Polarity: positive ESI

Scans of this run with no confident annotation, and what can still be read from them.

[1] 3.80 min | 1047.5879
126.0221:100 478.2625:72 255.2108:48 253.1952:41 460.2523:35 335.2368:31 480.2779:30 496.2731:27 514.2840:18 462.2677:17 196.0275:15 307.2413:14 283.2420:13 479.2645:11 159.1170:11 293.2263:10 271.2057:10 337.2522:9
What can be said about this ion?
Low-mass fragments fit 159.1170 C12H15+. Formula: undetermined. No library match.

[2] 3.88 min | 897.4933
86.0966:100[C5H12N+] 70.0655:91[C4H8N+] 84.0810:91[C5H10N+] 129.1023:88[C6H13N2O+] 72.0811:65[C4H10N+] 84.0447:43[C4H6NO+] 120.0808:32[C8H10N+] 104.0530:28 110.0714:25[C5H8N3+] 136.0759:22[C8H10NO+] 56.0501:20[C3H6N+] 102.0550:19[C4H8NO2+] 74.0603:16[C3H8NO+] 101.0712:16[C4H9N2O+] 126.0220:15 159.0920:12[C10H11N2+] 187.1445:11[C9H19N2O2+] 201.1231:10[C9H17N2O3+]
What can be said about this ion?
Tentative composition C44H70N6NaO12+. Another ion of the same compound would help confirm this. (p = 0.51)

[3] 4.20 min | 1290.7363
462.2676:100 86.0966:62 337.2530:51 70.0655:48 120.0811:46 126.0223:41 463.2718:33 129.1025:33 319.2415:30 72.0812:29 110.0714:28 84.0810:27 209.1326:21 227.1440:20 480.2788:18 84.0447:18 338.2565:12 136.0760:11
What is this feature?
Low-mass fragments fit 136.0760 C8H10NO+, 129.1025 C6H13N2O+, 120.0811 C8H10N+, 110.0714 C5H8N3+, 86.0966 C5H12N+, 84.0810 C5H10N+, 84.0447 C4H6NO+, 72.0812 C4H10N+, 70.0655 C4H8N+. Possible markers: 120.0811 (phenylalanine immonium), 110.0714 (histidine immonium), 86.0966 (leucine or isoleucine immonium). Formula: undetermined. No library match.

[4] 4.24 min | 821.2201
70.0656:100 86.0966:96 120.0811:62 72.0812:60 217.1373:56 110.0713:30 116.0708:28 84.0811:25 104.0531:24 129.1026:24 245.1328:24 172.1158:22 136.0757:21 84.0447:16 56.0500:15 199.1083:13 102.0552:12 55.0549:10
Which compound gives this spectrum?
Low-mass fragments fit 136.0757 C8H10NO+, 129.1026 C6H13N2O+, 120.0811 C8H10N+, 116.0708 C5H10NO2+, 110.0713 C5H8N3+, 102.0552 C4H8NO2+, 86.0966 C5H12N+, 84.0811 C5H10N+, 84.0447 C4H6NO+, 72.0812 C4H10N+, 70.0656 C4H8N+, 56.0500 C3H6N+, 55.0549 C4H7+. Possible markers: 136.0757 (tyrosine immonium), 120.0811 (phenylalanine immonium), 110.0713 (histidine immonium). Formula: undetermined. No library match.

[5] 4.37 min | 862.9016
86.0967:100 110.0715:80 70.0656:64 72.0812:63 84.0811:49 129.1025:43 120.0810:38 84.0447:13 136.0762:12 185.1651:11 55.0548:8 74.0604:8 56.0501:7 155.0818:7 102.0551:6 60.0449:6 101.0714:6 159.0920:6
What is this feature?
Low-mass fragments fit 159.0920 C10H11N2+, 155.0818 C7H11N2O2+, 136.0762 C8H10NO+, 129.1025 C6H13N2O+, 120.0810 C8H10N+, 110.0715 C5H8N3+, 102.0551 C4H8NO2+, 101.0714 C4H9N2O+, 86.0967 C5H12N+, 84.0811 C5H10N+, 84.0447 C4H6NO+, 74.0604 C3H8NO+, 72.0812 C4H10N+, 70.0656 C4H8N+, 60.0449 C2H6NO+, 56.0501 C3H6N+, 55.0548 C4H7+. Possible markers: 120.0810 (phenylalanine immonium), 110.0715 (histidine immonium), 86.0967 (leucine or isoleucine immonium). Formula: undetermined. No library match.

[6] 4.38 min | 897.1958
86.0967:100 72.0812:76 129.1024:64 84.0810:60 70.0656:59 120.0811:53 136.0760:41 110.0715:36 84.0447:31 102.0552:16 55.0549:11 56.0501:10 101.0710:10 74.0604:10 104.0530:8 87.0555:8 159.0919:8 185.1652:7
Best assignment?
Low-mass fragments fit 159.0919 C10H11N2+, 136.0760 C8H10NO+, 129.1024 C6H13N2O+, 120.0811 C8H10N+, 110.0715 C5H8N3+, 102.0552 C4H8NO2+, 101.0710 C4H9N2O+, 87.0555 C3H7N2O+, 86.0967 C5H12N+, 84.0810 C5H10N+, 84.0447 C4H6NO+, 74.0604 C3H8NO+, 72.0812 C4H10N+, 70.0656 C4H8N+, 56.0501 C3H6N+, 55.0549 C4H7+. Possible markers: 136.0760 (tyrosine immonium), 120.0811 (phenylalanine immonium), 110.0715 (histidine immonium). Formula: undetermined. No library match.

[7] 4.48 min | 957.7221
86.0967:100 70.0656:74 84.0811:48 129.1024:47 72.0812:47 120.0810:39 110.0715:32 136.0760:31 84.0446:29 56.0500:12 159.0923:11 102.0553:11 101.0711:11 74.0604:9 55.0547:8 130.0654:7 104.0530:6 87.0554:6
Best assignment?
Low-mass fragments fit 159.0923 C10H11N2+, 136.0760 C8H10NO+, 130.0654 C9H8N+, 129.1024 C6H13N2O+, 120.0810 C8H10N+, 110.0715 C5H8N3+, 102.0553 C4H8NO2+, 101.0711 C4H9N2O+, 87.0554 C3H7N2O+, 86.0967 C5H12N+, 84.0811 C5H10N+, 84.0446 C4H6NO+, 74.0604 C3H8NO+, 72.0812 C4H10N+, 70.0656 C4H8N+, 56.0500 C3H6N+, 55.0547 C4H7+. Possible markers: 136.0760 (tyrosine immonium), 120.0810 (phenylalanine immonium), 110.0715 (histidine immonium). Formula: undetermined. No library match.

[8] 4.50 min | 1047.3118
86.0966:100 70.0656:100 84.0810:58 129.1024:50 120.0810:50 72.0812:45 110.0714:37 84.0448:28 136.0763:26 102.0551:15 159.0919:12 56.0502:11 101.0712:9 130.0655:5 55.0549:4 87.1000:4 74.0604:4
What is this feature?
Low-mass fragments fit 159.0919 C10H11N2+, 136.0763 C8H10NO+, 129.1024 C6H13N2O+, 120.0810 C8H10N+, 110.0714 C5H8N3+, 102.0551 C4H8NO2+, 101.0712 C4H9N2O+, 86.0966 C5H12N+, 84.0810 C5H10N+, 84.0448 C4H6NO+, 72.0812 C4H10N+, 70.0656 C4H8N+, 56.0502 C3H6N+. Possible markers: 136.0763 (tyrosine immonium), 120.0810 (phenylalanine immonium), 110.0714 (histidine immonium). Formula: undetermined. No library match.
